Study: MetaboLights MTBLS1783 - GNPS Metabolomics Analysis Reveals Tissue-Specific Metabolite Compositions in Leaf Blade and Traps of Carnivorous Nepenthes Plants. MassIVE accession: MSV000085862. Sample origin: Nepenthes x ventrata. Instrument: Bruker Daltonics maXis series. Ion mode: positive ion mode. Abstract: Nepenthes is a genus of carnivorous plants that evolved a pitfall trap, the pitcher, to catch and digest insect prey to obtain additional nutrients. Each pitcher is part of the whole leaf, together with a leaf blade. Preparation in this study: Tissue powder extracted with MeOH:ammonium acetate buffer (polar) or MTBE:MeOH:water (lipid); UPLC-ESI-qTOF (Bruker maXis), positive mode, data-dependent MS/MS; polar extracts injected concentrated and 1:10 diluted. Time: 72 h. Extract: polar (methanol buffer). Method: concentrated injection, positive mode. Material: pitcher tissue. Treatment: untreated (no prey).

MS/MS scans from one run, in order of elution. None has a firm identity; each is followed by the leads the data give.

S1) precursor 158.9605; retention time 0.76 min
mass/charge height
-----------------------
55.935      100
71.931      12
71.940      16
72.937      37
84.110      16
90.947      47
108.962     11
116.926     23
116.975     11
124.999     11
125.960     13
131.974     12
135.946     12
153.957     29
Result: Reads as inorganic or metal-containing ion.

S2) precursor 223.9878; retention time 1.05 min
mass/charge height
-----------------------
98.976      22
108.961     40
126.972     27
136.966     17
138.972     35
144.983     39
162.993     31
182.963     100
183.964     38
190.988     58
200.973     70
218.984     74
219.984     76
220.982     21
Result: Reads as inorganic or metal-containing ion.

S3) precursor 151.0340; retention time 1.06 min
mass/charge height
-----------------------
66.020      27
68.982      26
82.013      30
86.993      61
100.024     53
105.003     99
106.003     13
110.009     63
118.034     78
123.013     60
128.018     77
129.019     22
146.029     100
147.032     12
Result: Likely magnesium adduct ion: MgC5H7N2O2+. This scan alone may not settle the call.

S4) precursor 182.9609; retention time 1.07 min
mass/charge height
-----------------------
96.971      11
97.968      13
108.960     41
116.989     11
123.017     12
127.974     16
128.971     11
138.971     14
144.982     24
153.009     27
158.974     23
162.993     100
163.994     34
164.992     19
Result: Likely calcium adduct ion: CaC5H4N2OCl+.

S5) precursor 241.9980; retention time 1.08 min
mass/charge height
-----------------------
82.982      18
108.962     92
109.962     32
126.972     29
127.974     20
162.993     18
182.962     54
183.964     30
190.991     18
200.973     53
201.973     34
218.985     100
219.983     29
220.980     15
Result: Reads as inorganic or metal-containing ion.

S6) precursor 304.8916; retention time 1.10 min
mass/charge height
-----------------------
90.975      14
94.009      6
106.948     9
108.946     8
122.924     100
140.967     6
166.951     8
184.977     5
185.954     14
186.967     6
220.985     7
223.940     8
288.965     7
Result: Reads as inorganic or metal-containing ion. This scan alone may not settle the call.

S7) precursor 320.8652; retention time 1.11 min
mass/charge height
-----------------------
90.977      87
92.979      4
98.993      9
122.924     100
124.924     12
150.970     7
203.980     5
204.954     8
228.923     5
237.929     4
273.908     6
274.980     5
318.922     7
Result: Reads as inorganic or metal-containing ion.

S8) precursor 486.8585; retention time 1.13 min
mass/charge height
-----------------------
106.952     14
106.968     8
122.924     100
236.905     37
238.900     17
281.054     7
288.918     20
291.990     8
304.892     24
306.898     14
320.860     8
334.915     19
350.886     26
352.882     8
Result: Reads as inorganic or metal-containing ion.

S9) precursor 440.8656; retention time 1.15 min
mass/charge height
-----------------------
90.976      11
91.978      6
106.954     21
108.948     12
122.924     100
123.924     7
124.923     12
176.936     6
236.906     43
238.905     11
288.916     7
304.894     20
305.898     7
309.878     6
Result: Reads as inorganic or metal-containing ion.

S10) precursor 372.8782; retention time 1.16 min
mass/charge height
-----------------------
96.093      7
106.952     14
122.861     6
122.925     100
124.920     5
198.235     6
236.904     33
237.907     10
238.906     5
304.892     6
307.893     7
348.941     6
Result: Reads as inorganic or metal-containing ion.

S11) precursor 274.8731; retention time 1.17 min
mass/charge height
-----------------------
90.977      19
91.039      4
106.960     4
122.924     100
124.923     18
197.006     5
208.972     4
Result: Reads as inorganic or metal-containing ion.

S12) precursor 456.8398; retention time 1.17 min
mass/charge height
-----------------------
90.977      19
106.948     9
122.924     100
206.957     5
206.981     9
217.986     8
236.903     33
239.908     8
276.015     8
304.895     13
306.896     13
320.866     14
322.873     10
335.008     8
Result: Reads as inorganic or metal-containing ion.

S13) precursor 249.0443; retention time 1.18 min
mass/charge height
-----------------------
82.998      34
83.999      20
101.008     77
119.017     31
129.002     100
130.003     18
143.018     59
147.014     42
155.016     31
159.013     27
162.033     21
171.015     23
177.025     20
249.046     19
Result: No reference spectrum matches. Formula: undetermined.

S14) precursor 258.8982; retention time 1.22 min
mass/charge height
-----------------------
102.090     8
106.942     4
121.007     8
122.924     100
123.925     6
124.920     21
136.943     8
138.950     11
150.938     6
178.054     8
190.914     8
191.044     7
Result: Reads as inorganic or metal-containing ion.

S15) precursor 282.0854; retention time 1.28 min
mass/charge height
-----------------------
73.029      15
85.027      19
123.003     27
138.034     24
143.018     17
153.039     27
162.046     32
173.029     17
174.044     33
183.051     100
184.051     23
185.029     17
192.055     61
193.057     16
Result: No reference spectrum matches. Formula: undetermined. Fragments with one fitting formula: 73.029 C3H5O2+.
